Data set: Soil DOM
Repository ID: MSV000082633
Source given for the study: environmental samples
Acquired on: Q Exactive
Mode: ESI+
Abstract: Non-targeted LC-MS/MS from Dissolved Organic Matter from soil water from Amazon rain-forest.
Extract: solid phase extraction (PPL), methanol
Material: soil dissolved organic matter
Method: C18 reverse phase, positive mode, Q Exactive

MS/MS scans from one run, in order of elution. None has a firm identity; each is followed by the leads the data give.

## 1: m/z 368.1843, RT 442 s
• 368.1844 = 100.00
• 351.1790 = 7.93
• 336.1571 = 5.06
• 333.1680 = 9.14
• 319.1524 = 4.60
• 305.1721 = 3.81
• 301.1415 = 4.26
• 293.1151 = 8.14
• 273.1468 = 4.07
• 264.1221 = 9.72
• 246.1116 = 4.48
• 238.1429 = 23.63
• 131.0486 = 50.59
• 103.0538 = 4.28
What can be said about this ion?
Small ions: 103.0538 C8H7+. Formula: undetermined. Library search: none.

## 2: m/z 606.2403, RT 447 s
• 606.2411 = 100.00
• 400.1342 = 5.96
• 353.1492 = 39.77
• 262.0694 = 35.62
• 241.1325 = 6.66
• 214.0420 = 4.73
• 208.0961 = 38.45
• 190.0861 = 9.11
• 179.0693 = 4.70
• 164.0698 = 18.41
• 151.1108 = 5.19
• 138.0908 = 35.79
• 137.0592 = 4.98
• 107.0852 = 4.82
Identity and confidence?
Small ions: 151.1108 C10H15O+, 138.0908 C8H12NO+, 137.0592 C8H9O2+, 107.0852 C8H11+. Formula: undetermined. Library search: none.

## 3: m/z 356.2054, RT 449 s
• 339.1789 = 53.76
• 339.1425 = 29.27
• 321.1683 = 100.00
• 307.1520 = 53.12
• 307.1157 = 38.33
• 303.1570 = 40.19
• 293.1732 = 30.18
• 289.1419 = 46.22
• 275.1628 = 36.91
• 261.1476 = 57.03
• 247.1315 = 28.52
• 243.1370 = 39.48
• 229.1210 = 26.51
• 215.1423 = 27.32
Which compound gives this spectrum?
Formula: undetermined. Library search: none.

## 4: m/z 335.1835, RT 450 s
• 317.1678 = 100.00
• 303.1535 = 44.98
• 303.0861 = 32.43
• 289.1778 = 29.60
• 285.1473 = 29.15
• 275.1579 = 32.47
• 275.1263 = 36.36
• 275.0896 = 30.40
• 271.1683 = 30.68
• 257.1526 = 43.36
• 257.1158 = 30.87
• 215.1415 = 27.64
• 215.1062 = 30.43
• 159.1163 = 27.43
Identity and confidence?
Small ions: 159.1163 C12H15+. Formula: undetermined. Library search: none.

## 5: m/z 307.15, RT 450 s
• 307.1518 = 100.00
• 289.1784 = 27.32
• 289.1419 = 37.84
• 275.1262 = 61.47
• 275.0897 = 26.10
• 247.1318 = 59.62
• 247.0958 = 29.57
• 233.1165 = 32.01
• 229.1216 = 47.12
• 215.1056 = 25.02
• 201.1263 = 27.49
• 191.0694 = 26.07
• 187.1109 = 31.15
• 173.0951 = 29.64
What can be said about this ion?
Formula: undetermined. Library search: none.

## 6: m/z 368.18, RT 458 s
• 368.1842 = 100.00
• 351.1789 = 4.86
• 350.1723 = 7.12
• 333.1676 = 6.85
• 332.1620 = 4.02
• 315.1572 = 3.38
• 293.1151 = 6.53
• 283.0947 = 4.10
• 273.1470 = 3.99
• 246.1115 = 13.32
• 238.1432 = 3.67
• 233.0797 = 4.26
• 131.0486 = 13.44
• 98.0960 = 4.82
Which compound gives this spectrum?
Small ions: 98.0960 C6H12N+. Formula: undetermined. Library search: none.

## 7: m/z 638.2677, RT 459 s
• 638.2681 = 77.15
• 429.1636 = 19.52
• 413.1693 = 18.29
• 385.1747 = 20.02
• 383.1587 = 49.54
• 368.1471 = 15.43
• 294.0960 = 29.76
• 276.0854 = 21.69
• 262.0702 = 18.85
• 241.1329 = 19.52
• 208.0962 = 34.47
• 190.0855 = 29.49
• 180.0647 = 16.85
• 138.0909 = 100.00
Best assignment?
Small ions: 138.0909 C8H12NO+. Formula: undetermined. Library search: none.

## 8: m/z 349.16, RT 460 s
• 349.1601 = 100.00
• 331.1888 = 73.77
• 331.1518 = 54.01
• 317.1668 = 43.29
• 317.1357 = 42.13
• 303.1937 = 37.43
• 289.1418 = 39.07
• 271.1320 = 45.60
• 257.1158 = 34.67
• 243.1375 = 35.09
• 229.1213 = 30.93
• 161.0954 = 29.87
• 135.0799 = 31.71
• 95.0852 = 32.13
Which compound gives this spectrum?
Likely calcium adduct ion: CaC14H31NO4S+.

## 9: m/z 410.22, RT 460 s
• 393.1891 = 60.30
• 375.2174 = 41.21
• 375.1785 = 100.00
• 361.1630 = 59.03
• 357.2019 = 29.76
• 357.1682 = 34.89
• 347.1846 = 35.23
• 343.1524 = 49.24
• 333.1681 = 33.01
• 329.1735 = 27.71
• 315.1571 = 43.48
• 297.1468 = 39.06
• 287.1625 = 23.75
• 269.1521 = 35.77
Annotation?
Formula: undetermined. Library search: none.

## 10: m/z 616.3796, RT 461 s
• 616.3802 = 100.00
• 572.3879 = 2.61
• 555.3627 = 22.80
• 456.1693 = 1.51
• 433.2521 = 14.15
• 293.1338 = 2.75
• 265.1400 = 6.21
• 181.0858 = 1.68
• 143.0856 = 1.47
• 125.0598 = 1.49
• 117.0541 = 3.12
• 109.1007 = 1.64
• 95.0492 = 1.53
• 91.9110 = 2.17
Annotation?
Small ions: 117.0541 C5H9O3+, 109.1007 C8H13+, 95.0492 C6H7O+. Formula: undetermined. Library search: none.

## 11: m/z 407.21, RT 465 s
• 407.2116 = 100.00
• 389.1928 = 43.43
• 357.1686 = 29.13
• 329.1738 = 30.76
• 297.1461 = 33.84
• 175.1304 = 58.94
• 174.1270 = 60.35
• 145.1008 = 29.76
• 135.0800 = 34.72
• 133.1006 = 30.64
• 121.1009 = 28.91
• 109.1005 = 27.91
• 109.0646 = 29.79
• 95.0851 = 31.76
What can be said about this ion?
Small ions: 174.1270 C12H16N+, 145.1008 C11H13+, 135.0800 C9H11O+, 133.1006 C10H13+, 121.1009 C9H13+, 109.1005 C8H13+, 109.0646 C7H9O+, 95.0851 C7H11+. Formula: undetermined. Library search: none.

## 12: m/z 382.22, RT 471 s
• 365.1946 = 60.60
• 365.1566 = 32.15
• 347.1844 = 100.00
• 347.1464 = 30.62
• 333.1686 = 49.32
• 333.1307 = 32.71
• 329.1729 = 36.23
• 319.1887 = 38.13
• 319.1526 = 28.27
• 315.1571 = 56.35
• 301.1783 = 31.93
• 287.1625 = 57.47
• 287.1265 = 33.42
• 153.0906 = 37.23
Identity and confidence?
Small ions: 153.0906 C9H13O2+. Formula: undetermined. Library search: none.

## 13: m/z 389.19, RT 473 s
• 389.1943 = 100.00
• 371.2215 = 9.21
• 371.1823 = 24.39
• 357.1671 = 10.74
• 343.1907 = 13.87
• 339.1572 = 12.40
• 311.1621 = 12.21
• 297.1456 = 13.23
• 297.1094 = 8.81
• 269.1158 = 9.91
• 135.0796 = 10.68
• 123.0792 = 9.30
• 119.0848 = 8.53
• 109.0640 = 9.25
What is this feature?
Small ions: 135.0796 C9H11O+, 119.0848 C9H11+, 109.0640 C7H9O+. Formula: undetermined. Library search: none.

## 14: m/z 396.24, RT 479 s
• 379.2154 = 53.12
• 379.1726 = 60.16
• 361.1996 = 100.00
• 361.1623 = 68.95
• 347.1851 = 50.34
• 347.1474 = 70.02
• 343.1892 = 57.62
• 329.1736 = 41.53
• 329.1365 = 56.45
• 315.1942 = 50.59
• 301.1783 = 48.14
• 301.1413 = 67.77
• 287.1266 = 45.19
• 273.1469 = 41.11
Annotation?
Formula: undetermined. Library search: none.

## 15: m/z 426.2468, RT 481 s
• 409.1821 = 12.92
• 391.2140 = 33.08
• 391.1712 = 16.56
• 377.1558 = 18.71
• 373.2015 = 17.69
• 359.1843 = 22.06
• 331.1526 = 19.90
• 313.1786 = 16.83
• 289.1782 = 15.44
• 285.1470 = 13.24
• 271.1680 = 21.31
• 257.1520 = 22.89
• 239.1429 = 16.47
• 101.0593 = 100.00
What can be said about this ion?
Small ions: 101.0593 C5H9O2+. Formula: undetermined. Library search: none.

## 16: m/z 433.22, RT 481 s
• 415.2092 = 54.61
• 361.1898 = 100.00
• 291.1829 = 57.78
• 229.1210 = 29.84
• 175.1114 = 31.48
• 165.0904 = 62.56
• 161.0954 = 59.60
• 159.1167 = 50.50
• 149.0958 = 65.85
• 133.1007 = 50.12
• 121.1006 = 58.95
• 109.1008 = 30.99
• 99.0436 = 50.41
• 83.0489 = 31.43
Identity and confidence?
Small ions: 159.1167 C12H15+, 149.0958 C10H13O+, 133.1007 C10H13+, 121.1006 C9H13+, 109.1008 C8H13+, 99.0436 C5H7O2+, 83.0489 C5H7O+. Formula: undetermined. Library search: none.

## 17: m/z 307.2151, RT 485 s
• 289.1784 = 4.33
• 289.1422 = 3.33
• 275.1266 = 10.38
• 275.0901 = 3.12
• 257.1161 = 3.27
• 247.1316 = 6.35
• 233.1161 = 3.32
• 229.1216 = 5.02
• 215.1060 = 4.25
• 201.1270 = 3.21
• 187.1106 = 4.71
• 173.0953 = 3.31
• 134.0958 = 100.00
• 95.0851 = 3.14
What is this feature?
Small ions: 134.0958 C9H12N+. Formula: undetermined. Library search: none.

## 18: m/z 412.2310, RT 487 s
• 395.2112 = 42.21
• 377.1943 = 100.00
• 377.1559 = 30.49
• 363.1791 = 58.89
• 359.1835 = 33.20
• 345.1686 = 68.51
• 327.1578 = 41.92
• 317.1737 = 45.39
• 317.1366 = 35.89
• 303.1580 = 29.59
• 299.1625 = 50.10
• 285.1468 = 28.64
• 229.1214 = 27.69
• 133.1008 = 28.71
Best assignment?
Small ions: 133.1008 C10H13+. Formula: undetermined. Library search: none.

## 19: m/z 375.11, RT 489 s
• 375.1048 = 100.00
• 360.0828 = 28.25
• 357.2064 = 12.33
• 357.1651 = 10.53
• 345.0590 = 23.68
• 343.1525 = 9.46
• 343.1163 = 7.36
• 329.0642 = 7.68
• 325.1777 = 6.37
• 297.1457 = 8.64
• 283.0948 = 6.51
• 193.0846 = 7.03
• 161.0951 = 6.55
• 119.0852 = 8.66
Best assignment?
Small ions: 119.0852 C9H11+. Formula: undetermined. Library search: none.

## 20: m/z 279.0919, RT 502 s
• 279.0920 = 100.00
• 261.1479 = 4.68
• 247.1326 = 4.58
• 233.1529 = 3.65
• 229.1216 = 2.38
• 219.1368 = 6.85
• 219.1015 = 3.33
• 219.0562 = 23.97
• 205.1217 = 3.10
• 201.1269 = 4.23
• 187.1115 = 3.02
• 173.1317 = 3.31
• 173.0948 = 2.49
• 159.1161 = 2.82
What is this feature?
Formula: undetermined. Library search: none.

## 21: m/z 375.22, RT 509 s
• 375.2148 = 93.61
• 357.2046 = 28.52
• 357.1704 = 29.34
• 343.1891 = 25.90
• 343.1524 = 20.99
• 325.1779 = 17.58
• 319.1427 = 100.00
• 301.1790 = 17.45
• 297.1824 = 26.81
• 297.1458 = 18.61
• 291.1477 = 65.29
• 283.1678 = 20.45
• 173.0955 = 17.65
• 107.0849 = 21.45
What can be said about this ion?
Small ions: 107.0849 C8H11+. Formula: undetermined. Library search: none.

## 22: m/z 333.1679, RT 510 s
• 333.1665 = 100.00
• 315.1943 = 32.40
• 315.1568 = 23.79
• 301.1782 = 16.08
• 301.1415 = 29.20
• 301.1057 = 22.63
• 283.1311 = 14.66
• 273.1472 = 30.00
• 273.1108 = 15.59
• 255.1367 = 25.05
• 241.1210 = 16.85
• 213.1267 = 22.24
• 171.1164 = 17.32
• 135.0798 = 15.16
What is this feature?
Small ions: 171.1164 C13H15+, 135.0798 C9H11O+. Formula: undetermined. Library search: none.

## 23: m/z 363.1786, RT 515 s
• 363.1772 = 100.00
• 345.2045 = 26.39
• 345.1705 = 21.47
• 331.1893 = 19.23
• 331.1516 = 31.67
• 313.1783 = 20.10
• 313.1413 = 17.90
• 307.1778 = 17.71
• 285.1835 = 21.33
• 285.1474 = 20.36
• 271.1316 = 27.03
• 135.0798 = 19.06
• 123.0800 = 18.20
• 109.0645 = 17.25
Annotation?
Small ions: 135.0798 C9H11O+, 123.0800 C8H11O+, 109.0645 C7H9O+. Formula: undetermined. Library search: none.

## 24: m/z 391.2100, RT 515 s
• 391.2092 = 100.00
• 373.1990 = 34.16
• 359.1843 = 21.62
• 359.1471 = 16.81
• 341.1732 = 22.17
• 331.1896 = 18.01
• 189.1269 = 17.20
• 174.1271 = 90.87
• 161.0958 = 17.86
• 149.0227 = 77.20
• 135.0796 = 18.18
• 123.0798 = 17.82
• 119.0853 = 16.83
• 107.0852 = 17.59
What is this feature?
Small ions: 174.1271 C12H16N+, 135.0796 C9H11O+, 123.0798 C8H11O+, 119.0853 C9H11+, 107.0852 C8H11+. Formula: undetermined. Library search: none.

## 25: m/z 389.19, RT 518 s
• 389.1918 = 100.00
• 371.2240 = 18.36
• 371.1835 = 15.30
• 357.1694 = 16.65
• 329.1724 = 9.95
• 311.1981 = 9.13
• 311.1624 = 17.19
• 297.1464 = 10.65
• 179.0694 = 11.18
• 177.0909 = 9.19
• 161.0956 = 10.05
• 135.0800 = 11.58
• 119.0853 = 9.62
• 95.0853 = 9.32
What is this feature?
Small ions: 135.0800 C9H11O+, 119.0853 C9H11+, 95.0853 C7H11+. Formula: undetermined. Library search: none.

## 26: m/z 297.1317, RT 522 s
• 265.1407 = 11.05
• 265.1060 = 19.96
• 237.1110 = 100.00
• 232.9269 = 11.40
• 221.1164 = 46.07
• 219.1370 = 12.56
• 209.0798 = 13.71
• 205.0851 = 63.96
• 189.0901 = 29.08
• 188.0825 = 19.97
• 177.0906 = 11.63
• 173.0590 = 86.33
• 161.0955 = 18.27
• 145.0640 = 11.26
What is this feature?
Formula: undetermined. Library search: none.

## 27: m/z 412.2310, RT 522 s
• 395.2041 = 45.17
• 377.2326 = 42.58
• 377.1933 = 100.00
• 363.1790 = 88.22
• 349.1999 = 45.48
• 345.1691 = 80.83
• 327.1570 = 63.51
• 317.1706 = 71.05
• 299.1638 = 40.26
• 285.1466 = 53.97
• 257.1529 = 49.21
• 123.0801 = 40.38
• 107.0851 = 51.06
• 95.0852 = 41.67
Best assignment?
Small ions: 123.0801 C8H11O+, 107.0851 C8H11+, 95.0852 C7H11+. Formula: undetermined. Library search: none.

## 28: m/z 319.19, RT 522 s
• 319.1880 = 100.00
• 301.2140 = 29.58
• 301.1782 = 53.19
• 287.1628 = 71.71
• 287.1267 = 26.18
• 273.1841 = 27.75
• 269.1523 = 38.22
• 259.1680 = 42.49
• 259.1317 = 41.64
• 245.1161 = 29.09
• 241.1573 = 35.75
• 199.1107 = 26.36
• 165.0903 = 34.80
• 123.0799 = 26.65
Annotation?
Small ions: 123.0799 C8H11O+. Formula: undetermined. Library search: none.

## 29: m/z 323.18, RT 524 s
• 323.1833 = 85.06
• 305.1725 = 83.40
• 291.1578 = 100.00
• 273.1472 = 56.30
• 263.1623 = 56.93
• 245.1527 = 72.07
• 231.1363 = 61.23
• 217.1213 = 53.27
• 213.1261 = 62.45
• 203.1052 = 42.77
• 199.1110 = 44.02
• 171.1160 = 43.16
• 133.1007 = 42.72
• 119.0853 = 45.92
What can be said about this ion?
Small ions: 133.1007 C10H13+, 119.0853 C9H11+. Formula: undetermined. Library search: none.
